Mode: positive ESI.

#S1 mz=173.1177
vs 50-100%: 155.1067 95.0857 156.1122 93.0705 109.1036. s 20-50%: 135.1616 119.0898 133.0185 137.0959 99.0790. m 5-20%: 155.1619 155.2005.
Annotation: Losses from the precursor: H2O to 155.1067, 2 H2O to 137.0959. Likely formula C9H16O3 ([M+H]+, ion C9H17O3+). A better scan would help confirm this. RT = 232 s.
Chance of each structure for C9H16O3 [M+H]+: Hexacyclonate, O=C(O)CC1(CO)CCCCC1, p=0.22; 6-(2-hydroxybutyl)oxan-2-one, CCC(O)CC1CCCC(=O)O1, p=0.08; FA 9:1+1O, O=CCCCCCCCC(=O)O, p=0.07; 8-oxo-nonanoic acid, CC(=O)CCCCCCC(=O)O, p=0.06; not listed, p=0.57

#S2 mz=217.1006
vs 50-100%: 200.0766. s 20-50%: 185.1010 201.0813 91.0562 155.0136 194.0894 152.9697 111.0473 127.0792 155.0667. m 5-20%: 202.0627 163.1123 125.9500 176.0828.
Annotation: The ion is C9H17N2O2S+. A better scan would help confirm this. RT = 237 s

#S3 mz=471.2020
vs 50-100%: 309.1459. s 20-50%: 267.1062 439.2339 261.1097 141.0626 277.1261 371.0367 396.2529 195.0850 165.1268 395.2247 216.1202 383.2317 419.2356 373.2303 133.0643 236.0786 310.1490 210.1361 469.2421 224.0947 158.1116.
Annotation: Losses from the precursor: C6H10O5 to 309.1459. Assigned ions: 309.1459 C20H21O3+, 277.1261 C12H21O7+, 267.1062 C10H19O8+, 261.1097 C15H17O4+, 195.0850 C7H15O6+, 165.1268 C11H17O+. Best ion formula, uncertain: C26H31O8+. Some main peaks are unassigned, so the spectrum may be mixed. RT = 243 s

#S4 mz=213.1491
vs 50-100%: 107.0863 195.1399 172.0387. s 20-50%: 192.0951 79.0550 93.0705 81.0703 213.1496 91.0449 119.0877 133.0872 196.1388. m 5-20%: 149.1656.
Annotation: Fragment formulas: 107.0863 C8H11+, 93.0705 C7H9+, 79.0550 C6H7+. Best ion formula, uncertain: C12H21O3+. RT = 256 s

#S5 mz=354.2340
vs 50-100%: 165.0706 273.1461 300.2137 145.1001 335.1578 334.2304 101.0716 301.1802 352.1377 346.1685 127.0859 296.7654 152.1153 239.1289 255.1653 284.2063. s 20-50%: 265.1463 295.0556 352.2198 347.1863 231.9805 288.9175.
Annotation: By mass alone: 101.0716 C4H9N2O+. RT = 259 s

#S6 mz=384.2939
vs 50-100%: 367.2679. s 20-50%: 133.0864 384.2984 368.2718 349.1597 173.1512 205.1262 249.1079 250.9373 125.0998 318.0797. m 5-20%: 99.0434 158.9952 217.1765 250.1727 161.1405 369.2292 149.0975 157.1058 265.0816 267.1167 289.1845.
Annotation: Losses from the precursor: NH3 to 367.2679. By mass alone: 161.1405 C6H17N4O+. RT = 271 s

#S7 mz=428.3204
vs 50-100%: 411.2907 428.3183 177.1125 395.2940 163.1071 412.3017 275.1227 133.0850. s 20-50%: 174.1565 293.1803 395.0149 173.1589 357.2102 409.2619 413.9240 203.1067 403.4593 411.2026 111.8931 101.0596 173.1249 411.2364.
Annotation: Losses from the precursor: NH3 to 411.2907. Best ion formula, uncertain: C20H46NO8+. The call may need more than this one scan. Some main peaks are unassigned, so the spectrum may be mixed. RT = 276 s

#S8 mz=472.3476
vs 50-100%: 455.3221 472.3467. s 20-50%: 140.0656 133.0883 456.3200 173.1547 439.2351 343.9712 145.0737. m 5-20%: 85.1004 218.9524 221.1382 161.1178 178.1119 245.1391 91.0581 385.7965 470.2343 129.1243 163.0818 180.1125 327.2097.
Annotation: Losses from the precursor: NH3 to 455.3221. Best ion formula, uncertain: C22H50NO9+. The call may need more than this one scan. RT = 278 s

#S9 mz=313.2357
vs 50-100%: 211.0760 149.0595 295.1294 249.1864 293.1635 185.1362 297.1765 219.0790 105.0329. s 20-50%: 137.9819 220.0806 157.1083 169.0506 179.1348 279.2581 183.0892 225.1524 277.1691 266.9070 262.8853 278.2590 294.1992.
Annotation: Best ion formula, uncertain: C18H33O4+. A better scan would help confirm this. Some main peaks are unassigned, so the spectrum may be mixed. RT = 284 s

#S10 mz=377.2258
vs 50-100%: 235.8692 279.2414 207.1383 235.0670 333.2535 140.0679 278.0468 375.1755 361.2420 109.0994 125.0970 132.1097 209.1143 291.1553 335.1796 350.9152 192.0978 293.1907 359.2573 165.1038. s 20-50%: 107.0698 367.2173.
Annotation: Losses from the precursor: C3H6 to 335.1796. By mass alone: 125.0970 C8H13O+, 107.0698 C4H11O3+. RT = 290 s

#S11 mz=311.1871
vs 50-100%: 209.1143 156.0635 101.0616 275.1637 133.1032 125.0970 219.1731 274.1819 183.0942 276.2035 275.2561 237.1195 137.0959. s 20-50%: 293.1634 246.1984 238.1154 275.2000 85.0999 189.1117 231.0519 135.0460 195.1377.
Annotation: Losses from the precursor: 2 H2O to 275.1637. By mass alone: 125.0970 C8H13O+, 85.0999 C6H13+. RT = 303 s

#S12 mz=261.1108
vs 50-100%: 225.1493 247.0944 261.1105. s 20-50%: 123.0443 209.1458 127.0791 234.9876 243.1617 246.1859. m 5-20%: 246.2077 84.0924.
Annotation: The ion is C13H18NaO4+. Another ion of the same compound would help confirm this. Some main peaks are unassigned, so the spectrum may be mixed. RT = 310 s

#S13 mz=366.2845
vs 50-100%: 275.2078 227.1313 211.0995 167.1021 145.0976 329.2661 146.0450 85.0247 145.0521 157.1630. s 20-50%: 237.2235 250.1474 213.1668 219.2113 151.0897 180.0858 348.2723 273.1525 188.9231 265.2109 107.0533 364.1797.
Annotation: Losses from the precursor: H2O to 348.2723. Best ion formula, uncertain: C18H40NO6+. A better scan would help confirm this. Some main peaks are unassigned, so the spectrum may be mixed. RT = 326 s

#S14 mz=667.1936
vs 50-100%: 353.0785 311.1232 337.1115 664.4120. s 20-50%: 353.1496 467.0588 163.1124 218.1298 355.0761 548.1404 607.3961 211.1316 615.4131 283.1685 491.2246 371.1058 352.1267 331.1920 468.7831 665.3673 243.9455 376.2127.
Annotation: Ranked ion formulas (unconfirmed): C24H35N4O18+, score 0.09. RT = 339 s

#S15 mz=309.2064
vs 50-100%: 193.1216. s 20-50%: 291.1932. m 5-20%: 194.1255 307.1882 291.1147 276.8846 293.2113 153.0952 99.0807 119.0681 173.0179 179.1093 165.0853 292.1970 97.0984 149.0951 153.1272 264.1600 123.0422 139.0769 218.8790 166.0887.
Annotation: Fragments: 291.1932 C18H27O3+, 193.1216 C12H17O2+, 153.1272 C10H17O+, 149.0951 C10H13O+, 99.0807 C6H11O+. Best ion formula, uncertain: C18H29O4+. RT = 357 s

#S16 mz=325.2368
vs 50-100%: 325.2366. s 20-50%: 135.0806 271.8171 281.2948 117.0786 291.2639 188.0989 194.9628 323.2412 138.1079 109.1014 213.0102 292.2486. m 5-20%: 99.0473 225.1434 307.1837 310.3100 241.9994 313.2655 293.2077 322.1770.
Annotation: Best ion formula, uncertain: C17H34NaO4+. Another ion of the same compound would help confirm this. Some main peaks are unassigned, so the spectrum may be mixed. RT = 363 s

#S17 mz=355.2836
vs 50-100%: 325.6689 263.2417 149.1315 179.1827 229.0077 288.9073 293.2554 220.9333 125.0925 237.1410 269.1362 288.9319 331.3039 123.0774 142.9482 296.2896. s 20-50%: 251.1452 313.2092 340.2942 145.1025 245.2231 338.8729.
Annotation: The ion is C21H39O4+. A better scan would help confirm this. Some main peaks are unassigned, so the spectrum may be mixed. RT = 363 s

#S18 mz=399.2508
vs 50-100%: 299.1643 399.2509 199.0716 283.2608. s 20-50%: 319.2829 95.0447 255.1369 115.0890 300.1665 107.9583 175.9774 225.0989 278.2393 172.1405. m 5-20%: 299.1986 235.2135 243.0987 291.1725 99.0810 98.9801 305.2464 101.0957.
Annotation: Losses from the precursor: HPO3 to 319.2829. Peaks explained: 319.2829 C18H39O4+, 255.1369 C10H24O5P+, 199.0716 C6H16O5P+. The ion is C18H40O7P+. RT = 382 s

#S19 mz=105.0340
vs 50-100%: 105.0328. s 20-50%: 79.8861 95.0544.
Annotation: Best ion formula, uncertain: C7H5O+. Possibly formed in the source. RT = 382 s

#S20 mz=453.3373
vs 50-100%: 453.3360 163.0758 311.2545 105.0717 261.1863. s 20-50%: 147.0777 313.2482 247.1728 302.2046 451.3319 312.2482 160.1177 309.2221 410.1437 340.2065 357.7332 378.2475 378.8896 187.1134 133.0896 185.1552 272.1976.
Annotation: Best ion formula, uncertain: C30H45O3+. Some main peaks are unassigned, so the spectrum may be mixed. RT = 383 s

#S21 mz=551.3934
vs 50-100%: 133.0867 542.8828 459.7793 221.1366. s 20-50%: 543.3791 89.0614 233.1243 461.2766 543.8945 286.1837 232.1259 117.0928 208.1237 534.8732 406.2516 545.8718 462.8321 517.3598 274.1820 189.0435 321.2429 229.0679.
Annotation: Unassigned. RT = 400 s

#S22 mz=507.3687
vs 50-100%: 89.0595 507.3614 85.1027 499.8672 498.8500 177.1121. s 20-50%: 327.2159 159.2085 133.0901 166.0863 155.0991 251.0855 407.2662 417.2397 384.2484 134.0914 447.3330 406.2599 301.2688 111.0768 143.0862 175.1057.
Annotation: By mass alone: 143.0862 C11H11+, 89.0595 C4H9O2+. RT = 403 s

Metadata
Organism: Homo sapiens
Acquired on: maXis
Material: skin swab, Foot
Method: C18 positive ESI, maXis Q-TOF
Time: week 9
Treatment: personal products resumed
Clinical group: healthy
Dataset: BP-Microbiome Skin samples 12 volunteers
